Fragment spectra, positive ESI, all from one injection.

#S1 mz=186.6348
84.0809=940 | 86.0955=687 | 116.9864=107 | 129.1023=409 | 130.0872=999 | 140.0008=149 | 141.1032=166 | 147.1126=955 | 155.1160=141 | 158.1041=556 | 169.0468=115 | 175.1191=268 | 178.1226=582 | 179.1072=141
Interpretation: Formula: undetermined. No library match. Elutes at 57 s.

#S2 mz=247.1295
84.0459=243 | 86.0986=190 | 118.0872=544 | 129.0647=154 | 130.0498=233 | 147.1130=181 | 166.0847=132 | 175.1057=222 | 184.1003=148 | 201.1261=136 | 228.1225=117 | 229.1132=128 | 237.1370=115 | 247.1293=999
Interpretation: Likely formula C10H18N2O5 ([M+H]+, ion C10H19N2O5+). Likely class: Carboxylic acids and derivatives. Elutes at 72 s.
Peaks:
  84.0459: C4H6NO+ (loss of C6H13NO4)
  118.0872: C5H12NO2+ (loss of C5H7NO3)
  129.0647: C5H9N2O2+ (loss of C5H10O3)
  130.0498: C5H8NO3+ (loss of C5H11NO2)
  147.1130: C6H15N2O2+ (loss of C4H4O3)
  166.0847: C9H12NO2+ (loss of CH7NO3)
  247.1293: C10H19N2O5+ (precursor)
Structure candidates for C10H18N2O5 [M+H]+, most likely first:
  gamma-glutamylvaline, CC(C)C(NC(=O)CCC(N)C(=O)O)C(=O)O 30%
  2-amino-5-[[(1S)-1-carboxybutyl]amino]-5-oxopentanoic acid, CCCC(NC(=O)CCC(N)C(=O)O)C(=O)O 25%
  none of these 45%

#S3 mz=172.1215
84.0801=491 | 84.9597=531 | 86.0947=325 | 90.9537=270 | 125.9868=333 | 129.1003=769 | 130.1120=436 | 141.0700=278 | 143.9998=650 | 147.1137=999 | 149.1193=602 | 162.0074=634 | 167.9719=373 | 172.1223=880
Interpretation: Precursor loses C2H2O to 130.1120. Formula: undetermined. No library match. Elutes at 60 s.

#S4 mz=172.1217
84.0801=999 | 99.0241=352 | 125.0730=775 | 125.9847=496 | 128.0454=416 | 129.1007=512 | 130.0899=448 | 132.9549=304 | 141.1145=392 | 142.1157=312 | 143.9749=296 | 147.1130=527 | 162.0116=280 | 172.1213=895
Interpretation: Formula: undetermined. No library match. Elutes at 61 s.

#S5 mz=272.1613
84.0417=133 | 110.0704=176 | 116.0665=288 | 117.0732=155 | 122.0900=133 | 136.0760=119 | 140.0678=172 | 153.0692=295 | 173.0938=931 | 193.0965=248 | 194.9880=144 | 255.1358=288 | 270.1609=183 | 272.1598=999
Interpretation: Likely formula C12H21N3O4 ([M+H]+, ion C12H22N3O4+). This scan alone may not settle the call. Elutes at 69 s.
Peaks:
  110.0704: C5H8N3+ (loss of C7H14O4)
  136.0760: C8H10NO+ (loss of C4H12N2O3)
  193.0965: C10H13N2O2+ (loss of C2H9NO2)
  255.1358: C12H19N2O4+ (loss of NH3)
  272.1598: C12H22N3O4+ (precursor)

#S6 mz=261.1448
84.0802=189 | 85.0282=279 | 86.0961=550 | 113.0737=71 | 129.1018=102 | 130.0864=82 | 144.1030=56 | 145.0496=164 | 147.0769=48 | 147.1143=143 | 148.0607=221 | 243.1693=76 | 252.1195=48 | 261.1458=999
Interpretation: Likely formula C11H20N2O5 ([M+H]+, ion C11H21N2O5+). Likely class: Carboxylic acids and derivatives. Elutes at 61 s.
Peaks:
  84.0802: C5H10N+ (loss of C6H11NO5)
  85.0282: C4H5O2+ (loss of C7H16N2O3)
  86.0961: C5H12N+ (loss of C6H9NO5)
  129.1018: C6H13N2O+ (loss of C5H8O4)
  130.0864: C6H12NO2+ (loss of C5H9NO3)
  144.1030: C7H14NO2+ (loss of C4H7NO3)
  145.0496: C6H9O4+ (loss of C5H12N2O)
  147.0769: C5H11N2O3+ (loss of C6H10O2)
  147.1143: C6H15N2O2+ (loss of C5H6O3)
  148.0607: C5H10NO4+ (loss of C6H11NO)
  261.1458: C11H21N2O5+ (precursor)

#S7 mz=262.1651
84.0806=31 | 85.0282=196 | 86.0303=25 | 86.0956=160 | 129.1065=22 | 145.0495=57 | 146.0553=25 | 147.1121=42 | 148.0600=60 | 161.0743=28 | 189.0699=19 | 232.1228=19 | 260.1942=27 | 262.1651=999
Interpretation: Likely formula C12H23NO5 ([M+H]+, ion C12H24NO5+). This scan alone may not settle the call. Elutes at 63 s.
Peaks:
  84.0806: C5H10N+ (loss of C7H14O5)
  85.0282: C4H5O2+ (loss of C8H19NO3)
  86.0956: C5H12N+ (loss of C7H12O5)
  145.0495: C6H9O4+ (loss of C6H15NO)
  148.0600: C5H10NO4+ (loss of C7H14O)
  262.1651: C12H24NO5+ (precursor)

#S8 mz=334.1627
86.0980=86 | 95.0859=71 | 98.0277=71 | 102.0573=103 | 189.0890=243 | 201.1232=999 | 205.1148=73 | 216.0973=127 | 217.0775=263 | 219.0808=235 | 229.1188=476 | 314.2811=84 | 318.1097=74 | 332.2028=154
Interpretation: Best ion formula, uncertain: C13H24N3O7+. This scan alone may not settle the call. Elutes at 66 s.
Peaks:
  86.0980: C5H12N+
  95.0859: C7H11+
  201.1232: C9H17N2O3+ (loss of C4H7NO4)
  216.0973: C8H14N3O4+ (loss of C5H10O3)
  229.1188: C10H17N2O4+ (loss of C3H7NO3)
Structure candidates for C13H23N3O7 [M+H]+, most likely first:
  Val-Glu-Ser, CC(C)C(N)C(=O)NC(CCC(=O)O)C(=O)NC(CO)C(=O)O 9%
  Ser-Glu-Val, CC(C)C(NC(=O)C(CCC(=O)O)NC(=O)C(N)CO)C(=O)O 6%
  none of these 85%

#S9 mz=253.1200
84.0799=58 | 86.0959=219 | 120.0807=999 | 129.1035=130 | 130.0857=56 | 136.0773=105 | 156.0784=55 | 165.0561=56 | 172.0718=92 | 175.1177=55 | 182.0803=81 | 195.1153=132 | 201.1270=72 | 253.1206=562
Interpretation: Best ion formula, uncertain: C12H17N2O4+. This scan alone may not settle the call. Elutes at 66 s.
Peaks:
  84.0799: C5H10N+ (loss of C7H7NO4)
  86.0959: C5H12N+ (loss of C7H5NO4)
  120.0807: C8H10N+ (loss of C4H7NO4)
  129.1035: C6H13N2O+ (loss of C6H4O3)
  130.0857: C6H12NO2+ (loss of C6H5NO2)
  136.0773: C8H10NO+ (loss of C4H7NO3)
  165.0561: C9H9O3+ (loss of C3H8N2O)
  182.0803: C9H12NO3+ (loss of C3H5NO)
  253.1206: C12H17N2O4+ (precursor)

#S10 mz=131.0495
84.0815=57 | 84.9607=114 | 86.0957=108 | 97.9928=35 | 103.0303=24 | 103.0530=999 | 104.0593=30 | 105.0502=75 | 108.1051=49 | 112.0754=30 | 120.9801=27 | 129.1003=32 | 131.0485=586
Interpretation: Low-mass fragments fit 84.0815 C5H10N+. Formula: undetermined. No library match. Elutes at 71 s.

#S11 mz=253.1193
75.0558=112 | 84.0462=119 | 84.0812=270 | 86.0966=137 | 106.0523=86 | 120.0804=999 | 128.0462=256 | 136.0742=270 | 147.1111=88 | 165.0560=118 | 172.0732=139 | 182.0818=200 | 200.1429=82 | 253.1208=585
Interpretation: Likely formula C12H16N2O4 ([M+H]+, ion C12H17N2O4+). This scan alone may not settle the call. Elutes at 63 s.
Peaks:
  75.0558: C2H7N2O+ (loss of C10H10O3)
  84.0812: C5H10N+ (loss of C7H7NO4)
  86.0966: C5H12N+ (loss of C7H5NO4)
  120.0804: C8H10N+ (loss of C4H7NO4)
  136.0742: C8H10NO+ (loss of C4H7NO3)
  165.0560: C9H9O3+ (loss of C3H8N2O)
  182.0818: C9H12NO3+ (loss of C3H5NO)
  253.1208: C12H17N2O4+ (precursor)
Structure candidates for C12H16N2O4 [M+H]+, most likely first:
  CC(N)C(=O)NC(Cc1ccc(O)cc1)C(=O)O 9%
  H-Phe-Ser-OH, NC(Cc1ccccc1)C(=O)NC(CO)C(=O)O 6%
  none of these 85%

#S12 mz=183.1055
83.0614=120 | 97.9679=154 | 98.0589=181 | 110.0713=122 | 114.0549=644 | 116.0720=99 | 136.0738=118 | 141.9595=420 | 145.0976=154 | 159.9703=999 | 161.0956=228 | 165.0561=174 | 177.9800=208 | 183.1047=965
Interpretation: Formula: undetermined. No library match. Elutes at 63 s.

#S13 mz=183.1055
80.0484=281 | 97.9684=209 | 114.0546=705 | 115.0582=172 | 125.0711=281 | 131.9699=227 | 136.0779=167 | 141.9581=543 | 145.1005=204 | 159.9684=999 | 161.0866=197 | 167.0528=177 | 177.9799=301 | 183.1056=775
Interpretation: Formula: undetermined. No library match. Elutes at 60 s.

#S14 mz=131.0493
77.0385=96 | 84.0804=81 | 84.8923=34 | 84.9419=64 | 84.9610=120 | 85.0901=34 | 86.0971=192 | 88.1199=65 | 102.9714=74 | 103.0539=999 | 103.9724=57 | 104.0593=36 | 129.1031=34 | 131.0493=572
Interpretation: Precursor loses CO to 103.0539. Low-mass fragments fit 84.0804 C5H10N+. Formula: undetermined. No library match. Elutes at 71 s.

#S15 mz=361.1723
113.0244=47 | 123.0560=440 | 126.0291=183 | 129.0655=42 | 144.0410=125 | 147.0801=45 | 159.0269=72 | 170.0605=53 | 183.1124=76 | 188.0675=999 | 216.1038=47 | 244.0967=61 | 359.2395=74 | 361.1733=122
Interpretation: Best ion formula, uncertain: C14H25N4O7+. Elutes at 68 s.
Peaks:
  113.0244: C5H5O3+
  123.0560: C6H7N2O+
  126.0291: C4H4N3O2+
  129.0655: C5H9N2O2+
  144.0410: C4H6N3O3+
  147.0801: C10H11O+
  170.0605: C11H8NO+ (loss of C3H17N3O6)
  183.1124: C9H15N2O2+ (loss of C5H10N2O5)
  188.0675: C6H10N3O4+ (loss of C8H15NO3)
  216.1038: C13H14NO2+ (loss of CH11N3O5)
  361.1733: C14H25N4O7+ (precursor)

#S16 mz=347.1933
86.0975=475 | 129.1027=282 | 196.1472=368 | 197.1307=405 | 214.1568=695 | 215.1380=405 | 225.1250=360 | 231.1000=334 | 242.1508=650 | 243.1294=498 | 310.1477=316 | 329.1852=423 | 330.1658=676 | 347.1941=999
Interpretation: Best ion formula, uncertain: C14H27N4O6+. This scan alone may not settle the call. Elutes at 66 s.
Peaks:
  86.0975: C5H12N+
  129.1027: C6H13N2O+
  215.1380: C10H19N2O3+ (loss of C4H8N2O3)
  225.1250: C11H17N2O3+ (loss of C3H10N2O3)
  242.1508: C11H20N3O3+ (loss of C3H7NO3)
  243.1294: C6H19N4O6+ (loss of C8H8)
  329.1852: C14H25N4O5+ (loss of H2O)
  330.1658: C14H24N3O6+ (loss of NH3)
  347.1941: C14H27N4O6+ (precursor)

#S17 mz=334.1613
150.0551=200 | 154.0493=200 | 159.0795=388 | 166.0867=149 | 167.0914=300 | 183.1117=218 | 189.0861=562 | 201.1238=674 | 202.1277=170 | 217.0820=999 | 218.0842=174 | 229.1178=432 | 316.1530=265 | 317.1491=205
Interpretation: Likely formula C13H23N3O7 ([M+H]+, ion C13H24N3O7+). Elutes at 68 s.
Peaks:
  150.0551: C8H8NO2+ (loss of C5H16N2O5)
  154.0493: C7H8NO3+ (loss of C6H16N2O4)
  159.0795: C11H11O+ (loss of C2H13N3O6)
  166.0867: C9H12NO2+ (loss of C4H12N2O5)
  167.0914: C6H15O5+ (loss of C7H9N3O2)
  183.1117: C9H15N2O2+ (loss of C4H9NO5)
  189.0861: C7H13N2O4+ (loss of C6H11NO3)
  201.1238: C9H17N2O3+ (loss of C4H7NO4)
  217.0820: C8H13N2O5+ (loss of C5H11NO2)
  229.1178: C10H17N2O4+ (loss of C3H7NO3)
  316.1530: C13H22N3O6+ (loss of H2O)
Structure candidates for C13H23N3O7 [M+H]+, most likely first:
  Asp-Ile-Ser, CCC(C)C(NC(=O)C(N)CC(=O)O)C(=O)NC(CO)C(=O)O 9%
  CC(C)C(NC(=O)CCC(N)C(=O)NC(CO)C(=O)O)C(=O)O (in silico) 5%
  CC(C)C(NC(=O)C(N)CCC(=O)NC(CO)C(=O)O)C(=O)O (in silico) 4%
  Ser-Glu-Val, CC(C)C(NC(=O)C(CCC(=O)O)NC(=O)C(N)CO)C(=O)O 4%
  none of these 78%

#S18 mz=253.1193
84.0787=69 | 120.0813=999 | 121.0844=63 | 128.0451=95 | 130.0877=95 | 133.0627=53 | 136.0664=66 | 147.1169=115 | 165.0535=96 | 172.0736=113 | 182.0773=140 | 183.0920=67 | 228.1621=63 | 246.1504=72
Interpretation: Likely formula C12H16N2O4 ([M+H]+, ion C12H17N2O4+). This scan alone may not settle the call. Elutes at 64 s.
Peaks:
  120.0813: C8H10N+ (loss of C4H7NO4)
  130.0877: C6H12NO2+ (loss of C6H5NO2)
  147.1169: C11H15+ (loss of CH2N2O4)
  165.0535: C9H9O3+ (loss of C3H8N2O)

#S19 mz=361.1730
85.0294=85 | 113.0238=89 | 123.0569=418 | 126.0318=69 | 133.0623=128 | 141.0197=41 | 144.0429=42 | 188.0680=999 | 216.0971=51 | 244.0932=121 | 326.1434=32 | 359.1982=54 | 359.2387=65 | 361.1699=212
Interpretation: Best ion formula, uncertain: C14H25N4O7+. Elutes at 66 s.
Peaks:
  85.0294: C4H5O2+
  113.0238: C5H5O3+
  123.0569: C6H7N2O+
  133.0623: C4H9N2O3+
  141.0197: C6H5O4+
  216.0971: C8H14N3O4+ (loss of C6H11NO3)
  244.0932: C9H14N3O5+ (loss of C5H11NO2)
  361.1699: C14H25N4O7+ (precursor)

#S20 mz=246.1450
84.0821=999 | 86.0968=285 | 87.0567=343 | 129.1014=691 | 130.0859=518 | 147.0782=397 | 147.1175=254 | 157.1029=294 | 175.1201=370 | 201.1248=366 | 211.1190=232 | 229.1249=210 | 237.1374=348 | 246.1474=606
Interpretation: Best ion formula, uncertain: C10H20N3O4+. Likely class: Carboxylic acids and derivatives. Elutes at 62 s.
Peaks:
  84.0821: C5H10N+ (loss of C5H10N2O4)
  86.0968: C5H12N+ (loss of C5H8N2O4)
  87.0567: C3H7N2O+ (loss of C7H13NO3)
  129.1014: C6H13N2O+ (loss of C4H7NO3)
  130.0859: C6H12NO2+ (loss of C4H8N2O2)
  201.1248: C9H17N2O3+ (loss of CH3NO)
  246.1474: C10H20N3O4+ (precursor)

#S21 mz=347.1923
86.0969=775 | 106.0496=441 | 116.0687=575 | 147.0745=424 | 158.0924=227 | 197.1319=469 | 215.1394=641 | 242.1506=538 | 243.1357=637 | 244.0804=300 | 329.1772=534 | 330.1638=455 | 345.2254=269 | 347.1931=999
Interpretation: Best ion formula, uncertain: C14H27N4O6+. Elutes at 67 s.
Peaks:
  86.0969: C5H12N+
  106.0496: C3H8NO3+
  158.0924: C6H12N3O2+ (loss of C8H15NO4)
  215.1394: C10H19N2O3+ (loss of C4H8N2O3)
  242.1506: C11H20N3O3+ (loss of C3H7NO3)
  243.1357: C11H19N2O4+ (loss of C3H8N2O2)
  244.0804: C10H14NO6+ (loss of C4H13N3)
  330.1638: C14H24N3O6+ (loss of NH3)
  347.1931: C14H27N4O6+ (precursor)

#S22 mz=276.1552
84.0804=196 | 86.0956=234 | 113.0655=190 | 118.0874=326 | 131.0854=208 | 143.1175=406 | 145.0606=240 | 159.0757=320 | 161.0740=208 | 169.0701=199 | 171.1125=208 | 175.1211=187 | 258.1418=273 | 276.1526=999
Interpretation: Likely formula C11H21N3O5 ([M+H]+, ion C11H22N3O5+). This scan alone may not settle the call. Elutes at 58 s.
Peaks:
  84.0804: C5H10N+ (loss of C6H12N2O5)
  86.0956: C5H12N+ (loss of C6H10N2O5)
  118.0874: C5H12NO2+ (loss of C6H10N2O3)
  131.0854: C10H11+ (loss of CH11N3O5)
  143.1175: C7H15N2O+ (loss of C4H7NO4)
  145.0606: C5H9N2O3+ (loss of C6H13NO2)
  159.0757: C6H11N2O3+ (loss of C5H11NO2)
  171.1125: C8H15N2O2+ (loss of C3H7NO3)
  276.1526: C11H22N3O5+ (precursor)

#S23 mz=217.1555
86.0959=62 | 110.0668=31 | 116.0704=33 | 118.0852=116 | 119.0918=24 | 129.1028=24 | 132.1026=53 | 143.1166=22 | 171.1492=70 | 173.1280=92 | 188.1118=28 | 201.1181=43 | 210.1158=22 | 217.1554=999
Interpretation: Likely formula C10H20N2O3 ([M+H]+, ion C10H21N2O3+). Likely class: Carboxylic acids and derivatives. This scan alone may not settle the call. Elutes at 66 s.
Peaks:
  86.0959: C5H12N+ (loss of C5H9NO3)
  116.0704: C5H10NO2+ (loss of C5H11NO)
  118.0852: C5H12NO2+ (loss of C5H9NO)
  129.1028: C6H13N2O+ (loss of C4H8O2)
  132.1026: C6H14NO2+ (loss of C4H7NO)
  143.1166: C7H15N2O+ (loss of C3H6O2)
  171.1492: C9H19N2O+ (loss of CH2O2)
  173.1280: C8H17N2O2+ (loss of C2H4O)
  217.1554: C10H21N2O3+ (precursor)

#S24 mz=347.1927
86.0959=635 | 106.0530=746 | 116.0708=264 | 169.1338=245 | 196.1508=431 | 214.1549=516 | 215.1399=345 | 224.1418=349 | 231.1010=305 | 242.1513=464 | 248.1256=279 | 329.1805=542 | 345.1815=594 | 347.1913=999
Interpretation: Best ion formula, uncertain: C14H27N4O6+. This scan alone may not settle the call. Elutes at 63 s.
Peaks:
  86.0959: C5H12N+
  116.0708: C5H10NO2+
  169.1338: C9H17N2O+ (loss of C5H10N2O5)
  214.1549: C10H20N3O2+ (loss of C4H7NO4)
  215.1399: C10H19N2O3+ (loss of C4H8N2O3)
  242.1513: C11H20N3O3+ (loss of C3H7NO3)
  248.1256: C9H18N3O5+ (loss of C5H9NO)
  329.1805: C14H25N4O5+ (loss of H2O)
  347.1913: C14H27N4O6+ (precursor)

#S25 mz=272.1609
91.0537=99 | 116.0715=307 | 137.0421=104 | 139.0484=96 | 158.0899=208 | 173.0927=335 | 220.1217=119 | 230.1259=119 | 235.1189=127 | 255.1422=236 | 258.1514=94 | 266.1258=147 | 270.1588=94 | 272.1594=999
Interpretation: Best ion formula, uncertain: C12H22N3O4+. This scan alone may not settle the call. Elutes at 64 s.

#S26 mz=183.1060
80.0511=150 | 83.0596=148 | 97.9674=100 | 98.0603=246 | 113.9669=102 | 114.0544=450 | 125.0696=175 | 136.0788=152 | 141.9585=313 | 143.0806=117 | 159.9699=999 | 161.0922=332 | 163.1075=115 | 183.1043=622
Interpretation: Formula: undetermined. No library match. Elutes at 62 s.

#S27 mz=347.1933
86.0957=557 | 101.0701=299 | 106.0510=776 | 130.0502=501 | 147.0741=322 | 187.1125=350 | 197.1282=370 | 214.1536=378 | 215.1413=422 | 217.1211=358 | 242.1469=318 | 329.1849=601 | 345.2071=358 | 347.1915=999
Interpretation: Best ion formula, uncertain: C14H27N4O6+. This scan alone may not settle the call. Elutes at 60 s.
Peaks:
  86.0957: C5H12N+
  101.0701: C4H9N2O+
  106.0510: C3H8NO3+
  130.0502: C5H8NO3+
  197.1282: C10H17N2O2+ (loss of C4H10N2O4)
  214.1536: C10H20N3O2+ (loss of C4H7NO4)
  329.1849: C14H25N4O5+ (loss of H2O)
  347.1915: C14H27N4O6+ (precursor)

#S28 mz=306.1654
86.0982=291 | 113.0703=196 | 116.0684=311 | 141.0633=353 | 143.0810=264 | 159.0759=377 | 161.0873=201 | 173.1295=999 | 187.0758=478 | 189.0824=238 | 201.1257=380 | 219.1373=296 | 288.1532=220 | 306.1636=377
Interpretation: Best ion formula, uncertain: C12H24N3O6+. This scan alone may not settle the call. Elutes at 58 s.
Peaks:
  86.0982: C5H12N+
  113.0703: C5H9N2O+ (loss of C7H15NO5)
  143.0810: C6H11N2O2+ (loss of C6H13NO4)
  159.0759: C6H11N2O3+ (loss of C6H13NO3)
  173.1295: C8H17N2O2+ (loss of C4H7NO4)
  288.1532: C12H22N3O5+ (loss of H2O)
  306.1636: C12H24N3O6+ (precursor)
Structure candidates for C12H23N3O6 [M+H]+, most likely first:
  Ser-Leu-Ser, CC(C)CC(NC(=O)C(N)CO)C(=O)NC(CO)C(=O)O 9%
  Thr-Val-Ser, CC(C)C(NC(=O)C(N)C(C)O)C(=O)NC(CO)C(=O)O 7%
  Ser-Ile-Ser, CCC(C)C(NC(=O)C(N)CO)C(=O)NC(CO)C(=O)O 6%
  Leu-Ser-Ser, CC(C)CC(N)C(=O)NC(CO)C(=O)NC(CO)C(=O)O 5%
  none of these 73%

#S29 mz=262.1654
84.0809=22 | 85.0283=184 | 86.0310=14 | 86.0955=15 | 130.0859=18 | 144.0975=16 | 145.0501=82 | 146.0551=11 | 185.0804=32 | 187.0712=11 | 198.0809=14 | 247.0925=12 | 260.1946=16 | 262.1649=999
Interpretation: Likely formula C12H23NO5 ([M+H]+, ion C12H24NO5+). Elutes at 69 s.
Peaks:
  84.0809: C5H10N+ (loss of C7H14O5)
  85.0283: C4H5O2+ (loss of C8H19NO3)
  86.0955: C5H12N+ (loss of C7H12O5)
  130.0859: C6H12NO2+ (loss of C6H12O3)
  145.0501: C6H9O4+ (loss of C6H15NO)
  185.0804: C9H13O4+ (loss of C3H11NO)
  262.1649: C12H24NO5+ (precursor)

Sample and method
Source: Mus musculus
Mass spectrometer: maXis
Health: NASH, obesity, HCC, no IgA, ABX
Material: feces
Extract: ethanol-water (9:1)
Treatment: high-fat diet
Genotype: Iga knockout
Antibiotics: ampicillin, vancomycin, neomycin, metronidazole
Strain: C57Bl/6
Method: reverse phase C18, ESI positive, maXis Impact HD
Time: 11 months
Title: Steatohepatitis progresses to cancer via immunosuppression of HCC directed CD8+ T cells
